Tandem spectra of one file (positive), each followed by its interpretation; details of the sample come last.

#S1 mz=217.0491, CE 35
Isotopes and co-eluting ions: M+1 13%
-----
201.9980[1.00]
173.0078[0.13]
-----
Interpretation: Tentative composition C12H9O4+. This scan alone may not settle the call. Much of the strong signal is not assigned to this ion. Observed at 4299 s.

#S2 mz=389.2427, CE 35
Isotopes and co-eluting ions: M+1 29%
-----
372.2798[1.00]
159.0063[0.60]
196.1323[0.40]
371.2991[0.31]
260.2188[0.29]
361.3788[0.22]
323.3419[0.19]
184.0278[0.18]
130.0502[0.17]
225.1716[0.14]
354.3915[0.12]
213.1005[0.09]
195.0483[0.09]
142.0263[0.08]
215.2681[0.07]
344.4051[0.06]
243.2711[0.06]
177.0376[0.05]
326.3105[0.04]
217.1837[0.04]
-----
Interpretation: Tentative composition C22H33N2O4+. This ion alone may not settle the call. Much of the strong signal is not assigned to this ion. Observed at 4324 s.

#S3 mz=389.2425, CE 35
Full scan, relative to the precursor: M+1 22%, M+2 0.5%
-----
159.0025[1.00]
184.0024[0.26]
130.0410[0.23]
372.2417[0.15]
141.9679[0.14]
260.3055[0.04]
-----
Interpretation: Tentative formulas, best first: C19H37ClF3O2+ 0.17. Observed at 4293 s.

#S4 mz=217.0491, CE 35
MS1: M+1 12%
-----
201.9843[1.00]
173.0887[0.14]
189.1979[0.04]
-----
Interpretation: Tentative composition C12H9O4+. This scan alone may not settle the call. Much of the strong signal is not assigned to this ion. Observed at 4301 s.

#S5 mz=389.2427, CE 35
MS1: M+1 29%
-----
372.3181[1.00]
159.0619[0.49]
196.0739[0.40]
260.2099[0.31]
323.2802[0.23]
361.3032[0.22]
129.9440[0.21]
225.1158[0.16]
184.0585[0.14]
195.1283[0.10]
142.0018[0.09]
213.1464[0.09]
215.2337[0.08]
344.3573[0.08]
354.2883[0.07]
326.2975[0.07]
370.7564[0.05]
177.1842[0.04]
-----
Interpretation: Tentative composition C22H33N2O4+. This ion alone may not settle the call. Much of the strong signal is not assigned to this ion. Observed at 4326 s.

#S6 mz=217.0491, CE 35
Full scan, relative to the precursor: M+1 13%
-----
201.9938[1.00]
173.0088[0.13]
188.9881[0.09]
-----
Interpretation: Tentative composition C12H9O4+. This scan alone may not settle the call. Much of the strong signal is not assigned to this ion. Observed at 4292 s.

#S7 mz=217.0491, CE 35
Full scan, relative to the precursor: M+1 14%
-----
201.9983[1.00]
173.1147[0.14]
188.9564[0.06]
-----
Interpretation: Tentative composition C12H9O4+. This scan alone may not settle the call. Much of the strong signal is not assigned to this ion. Observed at 4297 s.

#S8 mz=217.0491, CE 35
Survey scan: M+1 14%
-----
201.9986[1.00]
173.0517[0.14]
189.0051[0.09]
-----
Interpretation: Tentative composition C12H9O4+. This scan alone may not settle the call. Much of the strong signal is not assigned to this ion. Observed at 4293 s.

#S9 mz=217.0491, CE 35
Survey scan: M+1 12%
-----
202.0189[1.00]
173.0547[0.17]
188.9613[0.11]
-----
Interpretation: Tentative composition C12H9O4+. Much of the strong signal is not assigned to this ion. Observed at 4289 s.

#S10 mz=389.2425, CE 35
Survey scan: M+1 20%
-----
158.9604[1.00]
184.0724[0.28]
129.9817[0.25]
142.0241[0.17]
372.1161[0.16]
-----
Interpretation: Tentative formulas, best first: C18H39NaO5P+ 0.09. Observed at 4292 s.

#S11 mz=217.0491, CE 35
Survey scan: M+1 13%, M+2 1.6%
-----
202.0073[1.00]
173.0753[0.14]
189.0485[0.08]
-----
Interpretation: Tentative composition C12H9O4+. This scan alone may not settle the call. Much of the strong signal is not assigned to this ion. Observed at 4291 s.

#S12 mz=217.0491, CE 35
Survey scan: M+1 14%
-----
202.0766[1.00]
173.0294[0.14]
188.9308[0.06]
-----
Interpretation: Tentative composition C12H9O4+. This scan alone may not settle the call. Much of the strong signal is not assigned to this ion. Observed at 4298 s.

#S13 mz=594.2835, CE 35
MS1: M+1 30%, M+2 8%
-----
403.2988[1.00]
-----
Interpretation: Tentative formulas, best first: C29H44N3O8S+ 0.13. Observed at 4322 s.

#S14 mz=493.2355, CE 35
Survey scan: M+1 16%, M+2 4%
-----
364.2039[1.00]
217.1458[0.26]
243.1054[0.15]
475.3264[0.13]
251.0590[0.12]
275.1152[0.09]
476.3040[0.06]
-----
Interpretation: Tentative formulas, best first: C25H37N2O6S+ 0.10. Observed at 4310 s.

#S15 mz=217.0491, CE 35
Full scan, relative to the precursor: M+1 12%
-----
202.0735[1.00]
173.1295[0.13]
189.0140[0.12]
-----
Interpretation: Tentative composition C12H9O4+. This scan alone may not settle the call. Much of the strong signal is not assigned to this ion. Observed at 4288 s.

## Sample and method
Listed for the study as a whole: Petroselinum crispum, blank sample
MS platform: LTQ-FT (Thermo Fisher Scientific)
Sample: cultivar: Paramount; organism: Petroselinum crispum; tissue: root
Data set: LC-MS analysis of parsley
